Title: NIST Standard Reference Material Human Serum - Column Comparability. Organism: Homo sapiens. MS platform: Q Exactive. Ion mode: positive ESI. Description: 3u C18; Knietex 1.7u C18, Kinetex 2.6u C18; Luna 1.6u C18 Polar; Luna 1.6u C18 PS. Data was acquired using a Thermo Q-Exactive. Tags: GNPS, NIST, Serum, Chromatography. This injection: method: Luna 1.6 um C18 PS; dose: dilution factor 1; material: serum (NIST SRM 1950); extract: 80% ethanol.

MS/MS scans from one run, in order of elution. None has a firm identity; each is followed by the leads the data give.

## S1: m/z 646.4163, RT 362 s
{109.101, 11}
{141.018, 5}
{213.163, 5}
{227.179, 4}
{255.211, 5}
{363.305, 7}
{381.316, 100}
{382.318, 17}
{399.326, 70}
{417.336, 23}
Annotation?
Likely formula C33H56O11 ([M+NH4]+, ion C33H60NO11+).

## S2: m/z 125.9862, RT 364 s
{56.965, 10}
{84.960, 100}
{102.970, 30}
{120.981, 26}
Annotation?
Reads as calcium adduct ion (CaC3H4NO2+). Confidence 0.65.

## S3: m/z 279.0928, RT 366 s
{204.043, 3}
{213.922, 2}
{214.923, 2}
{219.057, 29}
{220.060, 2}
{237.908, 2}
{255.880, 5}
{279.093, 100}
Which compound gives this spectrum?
Tentative composition C18H16OP+.

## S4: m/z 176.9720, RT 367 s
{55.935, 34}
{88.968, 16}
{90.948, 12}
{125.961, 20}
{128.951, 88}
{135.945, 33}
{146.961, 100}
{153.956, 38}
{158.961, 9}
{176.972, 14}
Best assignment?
Likely inorganic or metal-containing ion. Confidence 0.80.

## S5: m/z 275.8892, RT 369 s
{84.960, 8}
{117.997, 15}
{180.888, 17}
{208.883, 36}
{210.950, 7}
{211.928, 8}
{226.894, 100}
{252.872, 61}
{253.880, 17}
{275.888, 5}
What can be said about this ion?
Likely inorganic or metal-containing ion. Confidence 0.80.

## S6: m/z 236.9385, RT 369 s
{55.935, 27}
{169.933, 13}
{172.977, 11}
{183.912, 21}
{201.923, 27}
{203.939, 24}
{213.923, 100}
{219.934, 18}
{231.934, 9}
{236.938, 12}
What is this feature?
Likely inorganic or metal-containing ion. Confidence 0.80.

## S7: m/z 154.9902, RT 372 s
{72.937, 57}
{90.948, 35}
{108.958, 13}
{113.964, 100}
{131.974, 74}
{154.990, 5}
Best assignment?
Likely inorganic or metal-containing ion. Confidence 0.80.

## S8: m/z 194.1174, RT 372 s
{58.066, 16} C3H8N+ (C8H8O2 lost)
{89.060, 4}
{107.049, 2} C7H7O+ (C4H9NO lost)
{135.044, 56} C8H7O2+ (C3H9N lost)
{194.117, 100} C11H16NO2+ precursor
Annotation?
Likely formula C11H16NO2 ([M]+, ion C11H16NO2+). Confidence 0.87.
Ranked candidates for C11H16NO2 [M]+: (4-carboxyphenyl)methyl-trimethylazanium, C[N+](C)(C)Cc1ccc(C(=O)O)cc1: 56% | (3-carboxyphenyl)methyl-trimethylazanium, C[N+](C)(C)Cc1cccc(C(=O)O)c1: 6% | not listed: 38%

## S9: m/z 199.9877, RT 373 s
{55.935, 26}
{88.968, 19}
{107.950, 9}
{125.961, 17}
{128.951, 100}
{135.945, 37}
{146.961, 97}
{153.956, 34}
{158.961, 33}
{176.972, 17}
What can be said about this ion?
Likely inorganic or metal-containing ion. Confidence 0.80.

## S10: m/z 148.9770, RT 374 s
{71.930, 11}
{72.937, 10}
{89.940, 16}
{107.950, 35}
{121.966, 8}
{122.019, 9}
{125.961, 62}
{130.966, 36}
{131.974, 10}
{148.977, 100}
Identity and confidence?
Likely inorganic or metal-containing ion. Confidence 0.80.

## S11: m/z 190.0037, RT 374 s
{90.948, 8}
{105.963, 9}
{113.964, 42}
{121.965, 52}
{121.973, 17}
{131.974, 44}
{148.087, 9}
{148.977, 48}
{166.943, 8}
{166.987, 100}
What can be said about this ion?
Likely inorganic or metal-containing ion. Confidence 0.80.

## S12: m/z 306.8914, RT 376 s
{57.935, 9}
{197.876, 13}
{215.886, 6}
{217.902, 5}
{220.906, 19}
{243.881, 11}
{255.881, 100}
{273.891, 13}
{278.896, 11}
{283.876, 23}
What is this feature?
Likely inorganic or metal-containing ion. Confidence 0.80.

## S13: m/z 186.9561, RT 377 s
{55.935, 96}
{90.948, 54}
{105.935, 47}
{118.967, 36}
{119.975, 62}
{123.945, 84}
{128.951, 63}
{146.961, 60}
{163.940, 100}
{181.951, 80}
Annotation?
Likely inorganic or metal-containing ion. Confidence 0.80.

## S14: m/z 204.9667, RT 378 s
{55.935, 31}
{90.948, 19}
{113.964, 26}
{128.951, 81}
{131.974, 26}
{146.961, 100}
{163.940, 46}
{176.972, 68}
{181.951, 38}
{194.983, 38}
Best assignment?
Likely inorganic or metal-containing ion. Confidence 0.80.

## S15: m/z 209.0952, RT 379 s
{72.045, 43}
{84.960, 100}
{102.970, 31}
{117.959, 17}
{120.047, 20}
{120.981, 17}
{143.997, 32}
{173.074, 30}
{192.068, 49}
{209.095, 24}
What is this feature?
Mass differences fit NH3 to 192.068, 2 H2O to 173.074. By mass alone: 72.045 C3H6NO+. No confident formula. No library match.

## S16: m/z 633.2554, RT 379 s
{205.097, 7} C11H13N2O2+
{255.113, 11} C15H15N2O2+
{271.143, 6} C16H19N2O2+
{299.138, 100} C17H19N2O3+
{300.142, 10}
{301.118, 7} C16H17N2O4+
{327.133, 8} C18H19N2O4+
{427.150, 10} C22H23N2O7+
{429.164, 9} C22H25N2O7+
{633.255, 24} C33H37N4O9+ precursor
Best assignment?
Tentative composition C33H37N4O9+. Confidence 0.66.

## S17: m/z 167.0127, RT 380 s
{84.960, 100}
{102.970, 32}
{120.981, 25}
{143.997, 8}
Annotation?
Likely inorganic or metal-containing ion. Confidence 0.80.

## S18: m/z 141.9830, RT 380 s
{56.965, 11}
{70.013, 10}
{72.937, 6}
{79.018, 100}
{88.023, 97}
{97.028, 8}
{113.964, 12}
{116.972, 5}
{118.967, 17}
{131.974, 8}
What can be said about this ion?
By mass alone: 79.018 C5H3O+. No confident formula. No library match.

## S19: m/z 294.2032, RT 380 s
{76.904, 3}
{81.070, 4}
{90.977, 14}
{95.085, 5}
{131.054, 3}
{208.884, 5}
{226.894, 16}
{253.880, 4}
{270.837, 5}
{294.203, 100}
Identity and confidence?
The ion is C15H29NNaO3+. This ion alone may not settle the call.

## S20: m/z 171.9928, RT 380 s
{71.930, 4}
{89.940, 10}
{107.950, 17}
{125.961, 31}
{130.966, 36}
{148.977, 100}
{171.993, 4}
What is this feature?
Likely inorganic or metal-containing ion. Confidence 0.80.

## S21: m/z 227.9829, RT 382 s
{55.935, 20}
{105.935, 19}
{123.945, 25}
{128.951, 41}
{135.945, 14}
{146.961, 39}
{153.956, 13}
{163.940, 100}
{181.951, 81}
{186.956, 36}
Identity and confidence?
Likely inorganic or metal-containing ion. Confidence 0.80.

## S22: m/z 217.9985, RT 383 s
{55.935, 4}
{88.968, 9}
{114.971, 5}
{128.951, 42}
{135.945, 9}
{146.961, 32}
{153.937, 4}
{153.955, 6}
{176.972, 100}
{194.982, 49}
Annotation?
Likely inorganic or metal-containing ion. Confidence 0.80.

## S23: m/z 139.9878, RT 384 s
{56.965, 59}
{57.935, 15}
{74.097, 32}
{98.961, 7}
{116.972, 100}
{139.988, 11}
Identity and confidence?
Likely inorganic or metal-containing ion. Confidence 0.80.

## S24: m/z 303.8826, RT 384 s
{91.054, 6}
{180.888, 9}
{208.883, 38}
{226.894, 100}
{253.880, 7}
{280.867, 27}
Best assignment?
Likely inorganic or metal-containing ion. Confidence 0.80.

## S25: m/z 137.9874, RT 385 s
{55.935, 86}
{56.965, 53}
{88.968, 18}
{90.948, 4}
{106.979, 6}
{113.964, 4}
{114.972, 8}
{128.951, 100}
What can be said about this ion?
Likely inorganic or metal-containing ion. Confidence 0.80.

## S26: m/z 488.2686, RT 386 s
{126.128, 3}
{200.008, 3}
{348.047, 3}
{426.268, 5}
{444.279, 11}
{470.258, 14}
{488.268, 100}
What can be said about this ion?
Mass differences fit H2O to 470.258, CO2 to 444.279. By mass alone: 126.128 C8H16N+. No confident formula. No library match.

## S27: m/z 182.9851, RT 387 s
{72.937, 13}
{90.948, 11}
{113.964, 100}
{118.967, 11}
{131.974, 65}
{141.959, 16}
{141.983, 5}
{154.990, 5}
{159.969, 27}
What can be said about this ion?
Likely inorganic or metal-containing ion. Confidence 0.80.

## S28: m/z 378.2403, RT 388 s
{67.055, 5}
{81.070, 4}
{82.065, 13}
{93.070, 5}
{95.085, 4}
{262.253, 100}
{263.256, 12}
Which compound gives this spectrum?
The ion is C18H37NO5P+.

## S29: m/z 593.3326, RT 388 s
{124.076, 11} C7H10NO+
{180.102, 100} C10H14NO2+
{181.106, 6}
{303.169, 49} C17H23N2O3+
{343.165, 11} C19H23N2O4+
{344.171, 11}
{468.249, 7} C26H34N3O5+ (C7H11NO lost)
Annotation?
[M+H]+ of C33H44N4O6; best candidate, uncertain: Urobilinogen, CCC1=C(C)C(Cc2[nH]c(Cc3[nH]c(CC4NC(=O)C(C)=C4CC)c(C)c3CCC(=O)O)c(CCC(=O)O)c2C)NC1=O. Class: Tetrapyrroles and derivatives. Confidence 0.70.
Ranked candidates for C33H44N4O6 [M+H]+: Urobilinogen, CCC1=C(C)C(Cc2[nH]c(Cc3[nH]c(CC4NC(=O)C(C)=C4CC)c(C)c3CCC(=O)O)c(CCC(=O)O)c2C)NC1=O: 70% | CCC1=C(C)C(Cc2[nH]c(Cc3[nH]c(CC4NC(=O)C(CC)=C4C)c(C)c3CCC(=O)O)c(CCC(=O)O)c2C)NC1=O: 6% | not listed: 24%

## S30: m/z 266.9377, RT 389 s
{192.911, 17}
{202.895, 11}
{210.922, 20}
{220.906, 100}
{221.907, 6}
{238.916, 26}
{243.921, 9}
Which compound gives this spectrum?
Likely inorganic or metal-containing ion. Confidence 0.80.
